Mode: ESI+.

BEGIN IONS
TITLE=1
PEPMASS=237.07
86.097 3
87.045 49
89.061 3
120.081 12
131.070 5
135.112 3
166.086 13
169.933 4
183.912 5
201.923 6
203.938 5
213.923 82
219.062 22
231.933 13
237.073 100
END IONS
Low-mass fragments fit 120.081 C8H10N+. Possible markers: 120.081 (phenylalanine immonium). It comes off at 133 s.

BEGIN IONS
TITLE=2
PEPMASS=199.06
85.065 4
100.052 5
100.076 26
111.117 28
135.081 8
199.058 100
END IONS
Low-mass fragments fit 85.065 C5H9O+. It comes off at 128 s.

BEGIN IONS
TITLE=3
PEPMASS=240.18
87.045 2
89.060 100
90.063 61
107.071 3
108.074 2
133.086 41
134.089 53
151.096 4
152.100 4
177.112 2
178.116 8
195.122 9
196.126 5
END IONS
Not annotated. It comes off at 94 s.

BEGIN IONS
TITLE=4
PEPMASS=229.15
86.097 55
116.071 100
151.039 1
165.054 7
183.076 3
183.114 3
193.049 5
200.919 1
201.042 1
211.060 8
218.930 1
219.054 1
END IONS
Low-mass fragments fit 86.097 C5H12N+. Possible markers: 86.097 (leucine or isoleucine immonium). It comes off at 96 s.

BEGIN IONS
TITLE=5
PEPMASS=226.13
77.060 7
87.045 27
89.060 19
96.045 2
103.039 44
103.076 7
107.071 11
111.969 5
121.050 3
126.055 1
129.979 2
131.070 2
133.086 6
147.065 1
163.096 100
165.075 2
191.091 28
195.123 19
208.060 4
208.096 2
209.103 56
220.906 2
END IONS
Low-mass fragments fit 107.071 C4H11O3+, 103.076 C5H11O2+, 89.060 C4H9O2+, 77.060 C3H9O2+. Possible markers: 89.060 (polyethylene glycol unit). It comes off at 63 s.

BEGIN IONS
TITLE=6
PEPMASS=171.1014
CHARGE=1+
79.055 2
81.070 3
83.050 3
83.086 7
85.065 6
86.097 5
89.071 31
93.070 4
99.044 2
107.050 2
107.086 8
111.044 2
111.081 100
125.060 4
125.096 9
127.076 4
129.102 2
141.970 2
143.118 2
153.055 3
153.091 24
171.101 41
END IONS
Low-mass fragments fit 125.096 C8H13O+, 111.081 C7H11O+, 107.086 C8H11+, 85.065 C5H9O+, 83.086 C6H11+. It comes off at 81 s.

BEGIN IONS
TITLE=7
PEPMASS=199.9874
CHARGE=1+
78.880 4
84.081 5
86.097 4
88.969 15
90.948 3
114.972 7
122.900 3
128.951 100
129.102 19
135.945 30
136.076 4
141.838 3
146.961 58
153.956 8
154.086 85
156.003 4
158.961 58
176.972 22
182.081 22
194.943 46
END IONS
No confident match or formula. It comes off at 71 s.

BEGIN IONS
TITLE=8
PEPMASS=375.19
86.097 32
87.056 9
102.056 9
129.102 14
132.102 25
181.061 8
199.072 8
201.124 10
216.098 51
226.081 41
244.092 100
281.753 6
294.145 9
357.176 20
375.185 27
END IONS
Low-mass fragments fit 132.102 C6H14NO2+, 129.102 C6H13N2O+, 102.056 C4H8NO2+. It comes off at 90 s.

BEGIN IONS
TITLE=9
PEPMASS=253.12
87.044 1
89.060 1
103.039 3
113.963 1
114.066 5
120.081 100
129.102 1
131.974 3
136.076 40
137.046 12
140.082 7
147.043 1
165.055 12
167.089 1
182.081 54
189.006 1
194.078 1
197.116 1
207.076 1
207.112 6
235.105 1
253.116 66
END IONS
Low-mass fragments fit 136.076 C8H10NO+, 120.081 C8H10N+. Possible markers: 136.076 (tyrosine immonium), 120.081 (phenylalanine immonium). It comes off at 50 s.

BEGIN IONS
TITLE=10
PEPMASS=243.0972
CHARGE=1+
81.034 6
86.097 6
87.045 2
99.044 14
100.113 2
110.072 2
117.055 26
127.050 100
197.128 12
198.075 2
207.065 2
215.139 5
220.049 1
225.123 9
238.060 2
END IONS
Low-mass fragments fit 127.050 C5H7N2O2+, 117.055 C5H9O3+, 99.044 C5H7O2+, 86.097 C5H12N+, 81.034 C5H5O+. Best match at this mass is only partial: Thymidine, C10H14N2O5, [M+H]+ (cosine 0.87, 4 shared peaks). It comes off at 55 s.

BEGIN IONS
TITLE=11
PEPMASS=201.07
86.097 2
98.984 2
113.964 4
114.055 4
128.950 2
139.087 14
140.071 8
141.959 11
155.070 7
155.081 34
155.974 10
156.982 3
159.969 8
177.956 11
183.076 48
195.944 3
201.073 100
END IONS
Low-mass fragments fit 140.071 C7H10NO2+, 139.087 C7H11N2O+, 114.055 C5H8NO2+. It comes off at 85 s.

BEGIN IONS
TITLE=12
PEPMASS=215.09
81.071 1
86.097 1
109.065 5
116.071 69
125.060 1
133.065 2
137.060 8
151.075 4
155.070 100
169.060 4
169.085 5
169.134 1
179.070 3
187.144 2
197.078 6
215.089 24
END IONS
Low-mass fragments fit 155.070 C8H11O3+, 109.065 C7H9O+. It comes off at 50 s.

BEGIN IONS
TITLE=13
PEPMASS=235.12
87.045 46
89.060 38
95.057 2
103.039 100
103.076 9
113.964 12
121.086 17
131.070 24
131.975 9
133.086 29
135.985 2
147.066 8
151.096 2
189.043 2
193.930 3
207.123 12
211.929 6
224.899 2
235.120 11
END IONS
Low-mass fragments fit 89.060 C4H9O2+, 87.045 C4H7O2+. Possible markers: 89.060 (polyethylene glycol unit). It comes off at 90 s.

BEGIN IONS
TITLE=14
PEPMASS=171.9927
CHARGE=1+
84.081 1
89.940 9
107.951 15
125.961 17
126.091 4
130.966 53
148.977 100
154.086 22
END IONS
Likely inorganic or metal-containing ion. It comes off at 130 s.

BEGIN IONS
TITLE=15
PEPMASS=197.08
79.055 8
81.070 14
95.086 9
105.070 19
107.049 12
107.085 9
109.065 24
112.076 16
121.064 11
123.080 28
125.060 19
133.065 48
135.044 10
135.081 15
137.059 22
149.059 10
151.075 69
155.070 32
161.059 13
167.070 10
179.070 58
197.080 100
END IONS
Low-mass fragments fit 155.070 C8H11O3+, 135.081 C9H11O+, 125.060 C7H9O2+, 123.080 C8H11O+, 109.065 C7H9O+, 107.085 C8H11+, 107.049 C7H7O+, 105.070 C8H9+, 95.086 C7H11+, 81.070 C6H9+, 79.055 C6H7+. It comes off at 134 s.

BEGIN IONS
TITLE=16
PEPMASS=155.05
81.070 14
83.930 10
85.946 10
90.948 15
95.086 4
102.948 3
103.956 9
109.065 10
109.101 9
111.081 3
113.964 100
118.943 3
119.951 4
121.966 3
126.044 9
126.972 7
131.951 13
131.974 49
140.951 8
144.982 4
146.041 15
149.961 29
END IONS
Low-mass fragments fit 81.070 C6H9+. It comes off at 115 s.

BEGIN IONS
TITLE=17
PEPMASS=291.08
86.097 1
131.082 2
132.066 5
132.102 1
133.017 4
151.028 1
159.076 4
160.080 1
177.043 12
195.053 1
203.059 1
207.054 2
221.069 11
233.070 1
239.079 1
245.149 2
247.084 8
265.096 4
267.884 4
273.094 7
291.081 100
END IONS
Low-mass fragments fit 159.076 C6H11N2O3+, 132.066 C5H10NO3+, 131.082 C5H11N2O2+. It comes off at 100 s.

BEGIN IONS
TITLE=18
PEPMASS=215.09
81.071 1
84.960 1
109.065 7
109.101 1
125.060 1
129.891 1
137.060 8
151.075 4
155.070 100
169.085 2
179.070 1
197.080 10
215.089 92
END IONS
Low-mass fragments fit 155.070 C8H11O3+, 109.065 C7H9O+. It comes off at 124 s.

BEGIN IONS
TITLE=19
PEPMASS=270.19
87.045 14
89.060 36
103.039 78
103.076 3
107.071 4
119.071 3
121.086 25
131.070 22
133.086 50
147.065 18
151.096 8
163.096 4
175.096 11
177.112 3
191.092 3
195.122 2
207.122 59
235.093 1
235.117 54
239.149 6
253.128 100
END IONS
Low-mass fragments fit 121.086 C5H13O3+. It comes off at 82 s.

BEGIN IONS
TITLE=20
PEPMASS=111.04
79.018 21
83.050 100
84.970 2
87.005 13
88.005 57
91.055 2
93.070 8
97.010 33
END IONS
No confident match or formula. It comes off at 90 s.

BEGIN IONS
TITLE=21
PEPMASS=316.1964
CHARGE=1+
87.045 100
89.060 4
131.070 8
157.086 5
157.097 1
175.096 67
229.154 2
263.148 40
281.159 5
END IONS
Low-mass fragments fit 87.045 C4H7O2+. It comes off at 130 s.

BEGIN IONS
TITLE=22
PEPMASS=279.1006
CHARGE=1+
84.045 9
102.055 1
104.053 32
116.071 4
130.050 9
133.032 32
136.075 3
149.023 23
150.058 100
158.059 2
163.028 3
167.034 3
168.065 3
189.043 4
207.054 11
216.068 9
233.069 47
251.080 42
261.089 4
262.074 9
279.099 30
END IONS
Low-mass fragments fit 130.050 C5H8NO3+, 84.045 C4H6NO+. It comes off at 55 s.

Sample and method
Organism or sample type: Homo sapiens
Instrument: Q Exactive
Sample metadata: method: Q Exactive; material: feces
Project: AMG SeedGrant
Keywords: fecal, American gut, uk gut
